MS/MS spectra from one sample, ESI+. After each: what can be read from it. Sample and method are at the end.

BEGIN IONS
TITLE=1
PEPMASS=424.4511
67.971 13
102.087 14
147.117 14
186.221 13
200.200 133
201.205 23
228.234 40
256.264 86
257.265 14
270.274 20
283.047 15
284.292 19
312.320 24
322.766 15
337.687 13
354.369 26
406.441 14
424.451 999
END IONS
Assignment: Ion C28H58NO+, likely [M+H]+ of C28H57NO; structure open. (p = 0.87). Retention time: 657 s.
Possible structures for C28H57NO [M+H]+ (probability): N-dodecylhexadecanamide, CCCCCCCCCCCCCCCC(=O)NCCCCCCCCCCCC 0.30; N-hexadecyldodecanamide, CCCCCCCCCCCCCCCCNC(=O)CCCCCCCCCCC 0.30; other 0.40
Annotated peaks: 186.221 = C12H28N+; 200.200 = C12H26NO+; 256.264 = C16H34NO+; 406.441 = C28H56N+; 424.451 = C28H58NO+ precursor

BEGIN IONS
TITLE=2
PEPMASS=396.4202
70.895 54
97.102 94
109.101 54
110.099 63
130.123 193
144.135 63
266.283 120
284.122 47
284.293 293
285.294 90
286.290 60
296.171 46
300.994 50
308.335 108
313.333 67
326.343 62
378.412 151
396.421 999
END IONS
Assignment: Best ion formula, uncertain: C26H54NO+. Retention time: 678 s.

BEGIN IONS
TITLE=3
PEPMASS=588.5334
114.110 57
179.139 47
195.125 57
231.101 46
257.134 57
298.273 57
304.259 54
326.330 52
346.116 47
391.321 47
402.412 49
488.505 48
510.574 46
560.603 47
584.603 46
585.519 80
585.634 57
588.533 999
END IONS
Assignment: Composition C36H71NNaO3+; not identified further. Another ion of the same compound would help confirm this. Retention time: 725 s.

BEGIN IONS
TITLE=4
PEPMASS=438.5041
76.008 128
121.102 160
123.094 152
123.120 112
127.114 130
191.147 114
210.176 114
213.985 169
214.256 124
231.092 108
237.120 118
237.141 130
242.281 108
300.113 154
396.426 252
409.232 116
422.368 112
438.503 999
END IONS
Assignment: Best ion formula, uncertain: C30H64N+. A better scan would help confirm this. Some main peaks are unassigned, so the spectrum may be mixed. Retention time: 622 s.

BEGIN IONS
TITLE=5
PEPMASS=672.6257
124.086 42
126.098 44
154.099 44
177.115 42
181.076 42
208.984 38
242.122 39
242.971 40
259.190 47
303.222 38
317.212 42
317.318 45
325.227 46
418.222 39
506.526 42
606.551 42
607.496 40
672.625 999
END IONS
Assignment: Best ion formula, uncertain: C42H83NNaO3+. Another ion of the same compound would help confirm this. Retention time: 683 s.

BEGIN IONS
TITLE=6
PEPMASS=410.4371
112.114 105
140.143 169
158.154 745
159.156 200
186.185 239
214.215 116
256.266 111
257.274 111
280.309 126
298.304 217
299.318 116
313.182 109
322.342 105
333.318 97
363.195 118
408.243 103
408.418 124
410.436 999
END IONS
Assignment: Best ion formula, uncertain: C27H56NO+. A better scan would help confirm this. Retention time: 695 s.

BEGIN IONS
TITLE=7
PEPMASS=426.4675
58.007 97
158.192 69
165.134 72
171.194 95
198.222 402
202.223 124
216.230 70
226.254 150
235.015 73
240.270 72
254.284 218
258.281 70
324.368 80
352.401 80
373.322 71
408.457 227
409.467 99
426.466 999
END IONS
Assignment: Best ion formula, uncertain: C28H60NO+. Retention time: 701 s.

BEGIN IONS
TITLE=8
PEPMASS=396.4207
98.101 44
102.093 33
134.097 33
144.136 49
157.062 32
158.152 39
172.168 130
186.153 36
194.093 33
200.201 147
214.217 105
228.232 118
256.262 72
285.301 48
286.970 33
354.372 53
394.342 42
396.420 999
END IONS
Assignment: Best ion formula, uncertain: C26H54NO+. Retention time: 615 s.

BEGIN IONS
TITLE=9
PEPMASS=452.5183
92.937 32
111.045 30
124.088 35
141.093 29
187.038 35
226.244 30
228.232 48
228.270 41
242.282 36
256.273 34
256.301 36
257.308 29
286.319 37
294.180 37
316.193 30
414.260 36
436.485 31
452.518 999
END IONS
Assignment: Best ion formula, uncertain: C31H66N+. Retention time: 613 s.

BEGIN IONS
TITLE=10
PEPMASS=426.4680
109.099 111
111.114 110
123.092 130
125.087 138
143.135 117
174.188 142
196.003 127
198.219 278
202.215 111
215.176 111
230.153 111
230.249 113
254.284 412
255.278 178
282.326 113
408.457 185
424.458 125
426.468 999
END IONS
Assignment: Best ion formula, uncertain: C28H60NO+. Retention time: 672 s.

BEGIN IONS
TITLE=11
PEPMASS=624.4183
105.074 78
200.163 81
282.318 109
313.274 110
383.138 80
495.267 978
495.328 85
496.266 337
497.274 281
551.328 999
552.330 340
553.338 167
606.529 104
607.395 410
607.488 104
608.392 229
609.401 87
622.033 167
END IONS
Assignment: Tentative formulas, best first: C33H58N3O8+ (score 0.15, explains 78%). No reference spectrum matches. Retention time: 622 s.

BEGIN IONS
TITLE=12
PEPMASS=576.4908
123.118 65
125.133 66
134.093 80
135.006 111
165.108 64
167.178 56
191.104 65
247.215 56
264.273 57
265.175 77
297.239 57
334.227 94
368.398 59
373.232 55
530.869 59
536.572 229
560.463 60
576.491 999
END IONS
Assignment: Low-mass fragments fit 167.178 C12H23+, 125.133 C9H17+, 123.118 C9H15+. No confident formula. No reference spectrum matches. Retention time: 633 s.

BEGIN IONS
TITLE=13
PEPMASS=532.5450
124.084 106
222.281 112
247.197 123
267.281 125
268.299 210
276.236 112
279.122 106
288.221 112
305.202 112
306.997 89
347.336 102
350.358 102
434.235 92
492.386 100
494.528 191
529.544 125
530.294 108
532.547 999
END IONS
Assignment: Best ion formula, uncertain: C36H70NO+. Retention time: 682 s.

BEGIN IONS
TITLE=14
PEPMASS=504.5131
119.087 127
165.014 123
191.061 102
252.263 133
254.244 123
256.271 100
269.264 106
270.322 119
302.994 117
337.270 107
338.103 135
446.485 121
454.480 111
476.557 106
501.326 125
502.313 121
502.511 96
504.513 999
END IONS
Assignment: Best ion formula, uncertain: C32H67NNaO+. Another ion of the same compound would help confirm this. Some main peaks are unassigned, so the spectrum may be mixed. Retention time: 702 s.

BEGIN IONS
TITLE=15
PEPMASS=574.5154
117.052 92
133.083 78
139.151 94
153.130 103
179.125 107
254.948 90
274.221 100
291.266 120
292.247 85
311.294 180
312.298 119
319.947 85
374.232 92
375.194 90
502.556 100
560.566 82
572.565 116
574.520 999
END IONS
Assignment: Best ion formula, uncertain: C35H69NNaO3+. Another ion of the same compound would help confirm this. Retention time: 689 s.

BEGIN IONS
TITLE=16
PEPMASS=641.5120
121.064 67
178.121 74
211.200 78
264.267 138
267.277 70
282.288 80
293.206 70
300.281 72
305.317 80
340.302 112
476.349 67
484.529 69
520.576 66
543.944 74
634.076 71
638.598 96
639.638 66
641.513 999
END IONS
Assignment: Best ion formula, uncertain: C39H70NaO5+. Another ion of the same compound would help confirm this. Retention time: 696 s.

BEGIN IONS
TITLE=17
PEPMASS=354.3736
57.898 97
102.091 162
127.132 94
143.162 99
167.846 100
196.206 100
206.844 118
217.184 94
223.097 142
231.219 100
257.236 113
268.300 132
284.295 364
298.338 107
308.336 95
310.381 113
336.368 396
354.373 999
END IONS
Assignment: Composition C23H48NO+; not identified further. A better scan would help confirm this. Retention time: 624 s.

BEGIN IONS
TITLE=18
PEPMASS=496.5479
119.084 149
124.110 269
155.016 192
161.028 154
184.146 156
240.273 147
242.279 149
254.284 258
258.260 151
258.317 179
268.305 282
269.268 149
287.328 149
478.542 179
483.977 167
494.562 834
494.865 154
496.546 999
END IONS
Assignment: Best ion formula, uncertain: C33H70NO+. A better scan would help confirm this. Some main peaks are unassigned, so the spectrum may be mixed. Retention time: 630 s.

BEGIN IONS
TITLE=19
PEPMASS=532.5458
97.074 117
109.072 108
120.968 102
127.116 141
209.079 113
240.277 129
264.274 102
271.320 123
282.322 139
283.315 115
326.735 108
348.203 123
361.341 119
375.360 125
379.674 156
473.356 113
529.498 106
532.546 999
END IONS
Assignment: Best ion formula, uncertain: C34H71NNaO+. Another ion of the same compound would help confirm this. Some main peaks are unassigned, so the spectrum may be mixed. Retention time: 713 s.

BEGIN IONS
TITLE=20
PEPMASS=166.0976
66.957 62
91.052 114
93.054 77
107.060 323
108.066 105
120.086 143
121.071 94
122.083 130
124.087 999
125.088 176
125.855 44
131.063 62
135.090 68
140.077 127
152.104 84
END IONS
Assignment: Ion C8H12N3O+, likely [M+H]+ of C8H11N3O; structure open. Likely class: Organonitrogen compounds. A better scan would help confirm this. (p = 0.89). Retention time: 643 s.
Annotated peaks: 107.060 = C6H7N2+; 122.083 = C7H10N2+•; 124.087 = C6H10N3+

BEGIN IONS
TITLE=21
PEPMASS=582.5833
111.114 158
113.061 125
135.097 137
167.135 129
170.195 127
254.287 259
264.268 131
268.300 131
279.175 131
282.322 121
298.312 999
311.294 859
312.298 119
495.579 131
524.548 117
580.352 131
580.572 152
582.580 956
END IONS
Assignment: Tentative formulas, best first: C37H76NO3+ (score 0.49, explains 39%). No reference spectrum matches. Retention time: 709 s.

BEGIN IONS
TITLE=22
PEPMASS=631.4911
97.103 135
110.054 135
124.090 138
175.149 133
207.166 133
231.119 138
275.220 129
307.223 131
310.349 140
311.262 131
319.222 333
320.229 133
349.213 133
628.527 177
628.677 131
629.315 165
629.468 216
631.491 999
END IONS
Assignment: Best ion formula, uncertain: C37H68NaO6+. Some main peaks are unassigned, so the spectrum may be mixed. Retention time: 641 s.

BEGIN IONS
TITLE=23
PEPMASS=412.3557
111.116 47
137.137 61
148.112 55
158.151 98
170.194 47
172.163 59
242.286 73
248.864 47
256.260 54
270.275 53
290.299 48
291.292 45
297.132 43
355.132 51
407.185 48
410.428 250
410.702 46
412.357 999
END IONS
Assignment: Low-mass fragments fit 148.112 C10H14N+, 111.116 C8H15+. No confident formula. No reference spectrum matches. Retention time: 688 s.

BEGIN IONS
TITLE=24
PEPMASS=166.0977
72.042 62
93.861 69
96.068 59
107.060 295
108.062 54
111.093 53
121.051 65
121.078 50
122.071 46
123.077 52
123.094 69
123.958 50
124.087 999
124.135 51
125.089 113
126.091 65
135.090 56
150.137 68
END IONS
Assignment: Ion C8H12N3O+, likely [M+H]+ of C8H11N3O; structure open. A better scan would help confirm this. (p = 0.85). Retention time: 704 s.
Possible structures for C8H11N3O [M+H]+ (probability): CC(=O)Nc1nc(N)ccc1C (in silico) 0.06; CC(=O)Nc1cc(C)cc(N)n1 (in silico) 0.05; CC(=O)Nc1ccc(C)c(N)n1 (in silico) 0.05; other 0.84
Annotated peaks: 107.060 = C6H7N2+; 122.071 = C6H8N3+; 124.087 = C6H10N3+

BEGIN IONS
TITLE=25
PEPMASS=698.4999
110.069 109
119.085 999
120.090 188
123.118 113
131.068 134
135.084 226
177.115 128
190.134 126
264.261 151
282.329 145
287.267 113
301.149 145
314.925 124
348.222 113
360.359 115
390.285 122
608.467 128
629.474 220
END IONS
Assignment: Best ion formula, uncertain: C42H68NO7+. (p = 0.63). Retention time: 615 s.
Annotated peaks: 119.085 = C9H11+; 390.285 = C20H40NO6+; 608.467 = C39H62NO4+; 629.474 = C39H65O6+

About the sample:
Species named by the depositors: Pseudomonas aeruginosa group
Instrument: maXis
Sample metadata: material: sputum culture in artificial CF medium; health: cystic fibrosis; setting: pH 7
Study: WinCF pH Experiments
